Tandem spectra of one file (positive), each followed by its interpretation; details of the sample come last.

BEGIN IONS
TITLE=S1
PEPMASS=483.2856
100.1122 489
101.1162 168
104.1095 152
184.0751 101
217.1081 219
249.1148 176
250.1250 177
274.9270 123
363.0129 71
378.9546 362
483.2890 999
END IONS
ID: Tentative composition C28H44KO4+. This ion alone may not settle the call. RT 1.2 min.

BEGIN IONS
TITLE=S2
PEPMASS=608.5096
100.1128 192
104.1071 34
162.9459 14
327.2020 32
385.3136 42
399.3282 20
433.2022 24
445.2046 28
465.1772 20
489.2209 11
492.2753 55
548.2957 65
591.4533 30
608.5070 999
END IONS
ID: Low-mass fragments fit 104.1071 C5H14NO+, 100.1128 C6H14N+. Possible markers: 104.1071 (choline). No confident formula. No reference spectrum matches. RT 2.0 min.

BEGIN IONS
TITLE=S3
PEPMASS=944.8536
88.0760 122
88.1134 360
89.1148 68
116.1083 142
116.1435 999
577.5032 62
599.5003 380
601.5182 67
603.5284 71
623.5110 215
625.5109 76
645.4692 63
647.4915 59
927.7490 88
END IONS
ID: Low-mass fragments fit 116.1435 C7H18N+, 116.1083 C6H14NO+, 88.1134 C5H14N+, 88.0760 C4H10NO+. No confident formula. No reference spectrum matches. RT 10.1 min.

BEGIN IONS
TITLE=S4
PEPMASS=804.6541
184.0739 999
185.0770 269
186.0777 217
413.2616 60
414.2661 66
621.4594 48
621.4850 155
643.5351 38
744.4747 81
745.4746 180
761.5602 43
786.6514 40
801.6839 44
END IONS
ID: Likely the lipid PC 37:0 (C45H90NO8P, [M+H]+). RT 8.0 min.
Fragment ions: 184.0739: C5H15NO4P+; 621.4850: C34H70O7P+

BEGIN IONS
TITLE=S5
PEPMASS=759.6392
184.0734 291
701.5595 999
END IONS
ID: Likely formula C43H87N2O6P ([M+H]+, ion C43H88N2O6P+). RT 5.2 min.
Fragment ions: 184.0734: C5H15NO4P+; 701.5595: C39H78N2O6P+

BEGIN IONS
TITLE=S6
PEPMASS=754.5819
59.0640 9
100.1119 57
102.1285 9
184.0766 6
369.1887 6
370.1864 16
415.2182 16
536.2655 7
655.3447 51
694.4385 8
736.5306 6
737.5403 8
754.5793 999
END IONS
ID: Low-mass fragments fit 102.1285 C6H16N+, 100.1119 C6H14N+. No confident formula. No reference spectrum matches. RT 3.6 min.

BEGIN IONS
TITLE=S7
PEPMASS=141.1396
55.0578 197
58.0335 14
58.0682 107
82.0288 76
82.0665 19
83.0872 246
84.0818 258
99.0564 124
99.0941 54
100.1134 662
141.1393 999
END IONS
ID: Tentative composition C8H17N2+. RT 13.3 min.
Fragment ions: 84.0818: C5H10N+; 100.1134: C6H14N+; 141.1393: C8H17N2+ (precursor)

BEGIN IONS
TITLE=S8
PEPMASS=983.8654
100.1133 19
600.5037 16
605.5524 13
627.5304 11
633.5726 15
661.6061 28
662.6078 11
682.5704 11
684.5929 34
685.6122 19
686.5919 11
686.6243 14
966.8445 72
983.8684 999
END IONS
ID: Losses from the precursor: NH3 to 966.8445. Low-mass fragments fit 100.1133 C6H14N+. No confident formula. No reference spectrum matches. RT 10.8 min.

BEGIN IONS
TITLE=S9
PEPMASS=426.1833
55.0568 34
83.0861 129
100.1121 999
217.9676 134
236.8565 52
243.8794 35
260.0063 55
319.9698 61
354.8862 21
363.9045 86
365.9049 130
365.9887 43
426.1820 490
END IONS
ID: Low-mass fragments fit 100.1121 C6H14N+, 83.0861 C6H11+. No confident formula. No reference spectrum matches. RT 0.2 min.

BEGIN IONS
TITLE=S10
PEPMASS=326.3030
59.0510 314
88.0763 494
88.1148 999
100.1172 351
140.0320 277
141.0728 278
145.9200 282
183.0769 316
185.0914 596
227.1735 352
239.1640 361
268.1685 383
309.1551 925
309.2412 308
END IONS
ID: Low-mass fragments fit 88.0763 C4H10NO+. No confident formula. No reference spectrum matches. RT 3.4 min.

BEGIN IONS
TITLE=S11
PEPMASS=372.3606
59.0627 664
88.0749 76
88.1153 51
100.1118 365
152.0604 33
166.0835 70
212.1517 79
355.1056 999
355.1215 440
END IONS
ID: Low-mass fragments fit 100.1118 C6H14N+, 88.0749 C4H10NO+. No confident formula. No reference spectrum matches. RT 2.9 min.

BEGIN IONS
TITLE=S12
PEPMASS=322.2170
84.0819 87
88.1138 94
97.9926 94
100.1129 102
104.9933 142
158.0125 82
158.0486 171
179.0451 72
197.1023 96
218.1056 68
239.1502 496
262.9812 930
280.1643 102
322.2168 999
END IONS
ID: Low-mass fragments fit 100.1129 C6H14N+, 84.0819 C5H10N+. No confident formula. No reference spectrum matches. RT 15.5 min.

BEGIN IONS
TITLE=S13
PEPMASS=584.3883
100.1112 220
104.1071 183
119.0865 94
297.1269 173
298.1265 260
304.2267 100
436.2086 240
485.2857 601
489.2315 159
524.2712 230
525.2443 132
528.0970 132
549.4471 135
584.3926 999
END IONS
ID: Low-mass fragments fit 119.0865 C9H11+, 104.1071 C5H14NO+, 100.1112 C6H14N+. Possible markers: 104.1071 (choline). No confident formula. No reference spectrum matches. RT 1.9 min.

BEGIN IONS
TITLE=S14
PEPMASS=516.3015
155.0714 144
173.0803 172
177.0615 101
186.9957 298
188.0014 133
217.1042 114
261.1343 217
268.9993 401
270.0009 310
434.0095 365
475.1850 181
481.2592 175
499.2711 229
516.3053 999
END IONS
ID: Composition C22H46NO12+; not identified further. This scan alone may not settle the call. RT 0.4 min.

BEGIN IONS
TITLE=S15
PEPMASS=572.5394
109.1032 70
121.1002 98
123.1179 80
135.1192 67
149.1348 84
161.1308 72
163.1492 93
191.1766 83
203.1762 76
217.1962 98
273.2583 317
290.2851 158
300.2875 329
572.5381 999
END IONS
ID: Low-mass fragments fit 163.1492 C12H19+, 123.1179 C9H15+. No confident formula. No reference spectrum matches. RT 9.1 min.

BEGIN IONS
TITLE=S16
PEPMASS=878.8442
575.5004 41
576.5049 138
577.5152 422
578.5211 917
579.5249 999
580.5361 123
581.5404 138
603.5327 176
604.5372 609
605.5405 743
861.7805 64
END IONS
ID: Tentative composition C56H112NO5+. RT 10.6 min.

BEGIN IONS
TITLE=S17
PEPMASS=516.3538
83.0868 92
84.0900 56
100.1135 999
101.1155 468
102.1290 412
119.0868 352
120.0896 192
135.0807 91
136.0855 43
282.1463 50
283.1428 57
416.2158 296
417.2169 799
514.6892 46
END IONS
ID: Low-mass fragments fit 119.0868 C9H11+, 102.1290 C6H16N+, 83.0868 C6H11+. No confident formula. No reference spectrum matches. RT 0.6 min.

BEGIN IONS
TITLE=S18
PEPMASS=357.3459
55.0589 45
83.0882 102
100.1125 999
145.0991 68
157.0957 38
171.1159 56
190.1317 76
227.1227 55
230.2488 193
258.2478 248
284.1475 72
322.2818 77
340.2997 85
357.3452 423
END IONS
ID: Low-mass fragments fit 100.1125 C6H14N+. Ranked ion formulas (unconfirmed): C21H45N2O2+ (33% of fragment height). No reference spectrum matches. RT 1.3 min.

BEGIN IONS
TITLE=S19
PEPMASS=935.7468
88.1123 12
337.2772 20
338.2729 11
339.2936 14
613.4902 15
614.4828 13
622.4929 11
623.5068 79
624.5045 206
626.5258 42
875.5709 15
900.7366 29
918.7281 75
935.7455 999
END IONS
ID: Tentative composition C59H100NO7+. The selected precursor is its M+1 isotope peak. RT 9.5 min.

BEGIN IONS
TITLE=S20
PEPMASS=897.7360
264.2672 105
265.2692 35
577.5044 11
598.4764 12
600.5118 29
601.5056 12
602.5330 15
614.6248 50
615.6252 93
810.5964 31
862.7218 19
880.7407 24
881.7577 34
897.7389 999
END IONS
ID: Tentative composition C55H102KO6+. This ion alone may not settle the call. RT 10.6 min.

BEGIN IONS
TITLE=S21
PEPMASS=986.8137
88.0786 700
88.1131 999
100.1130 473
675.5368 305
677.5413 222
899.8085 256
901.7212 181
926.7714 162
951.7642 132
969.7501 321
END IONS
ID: Tentative composition C64H108NO6+. RT 9.6 min.
Fragment ions: 675.5368: C45H71O4+; 677.5413: C44H71NO4+•; 901.7212: C58H95NO6+•; 926.7714: C62H102O5+•

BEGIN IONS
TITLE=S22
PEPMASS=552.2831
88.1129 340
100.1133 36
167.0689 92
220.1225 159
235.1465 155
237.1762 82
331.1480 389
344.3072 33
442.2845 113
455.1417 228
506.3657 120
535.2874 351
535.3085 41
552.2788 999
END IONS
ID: Low-mass fragments fit 100.1133 C6H14N+, 88.1129 C5H14N+. No confident formula. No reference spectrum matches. RT 2.4 min.

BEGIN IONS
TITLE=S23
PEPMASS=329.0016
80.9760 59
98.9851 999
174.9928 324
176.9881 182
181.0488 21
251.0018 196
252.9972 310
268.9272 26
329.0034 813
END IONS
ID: No confident formula. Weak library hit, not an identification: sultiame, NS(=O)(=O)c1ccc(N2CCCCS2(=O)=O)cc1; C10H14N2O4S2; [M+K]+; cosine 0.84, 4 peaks. RT 12.5 min.

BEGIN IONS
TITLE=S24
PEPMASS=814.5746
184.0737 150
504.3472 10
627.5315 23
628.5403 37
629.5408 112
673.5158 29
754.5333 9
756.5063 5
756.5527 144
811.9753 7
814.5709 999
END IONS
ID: A weak lead: PC O-40:8;O, C48H82NO8P, [M+H-H2O]+. RT 6.0 min.
Fragment ions: 184.0737: C5H15NO4P+; 628.5403: C37H75NO4P+; 814.5709: C48H81NO7P+ (precursor)

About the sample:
Source: Homo sapiens
Treatment: rest
Method: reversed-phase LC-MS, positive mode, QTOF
Clinical group: scleroderma with PAH
Material: plasma
Project: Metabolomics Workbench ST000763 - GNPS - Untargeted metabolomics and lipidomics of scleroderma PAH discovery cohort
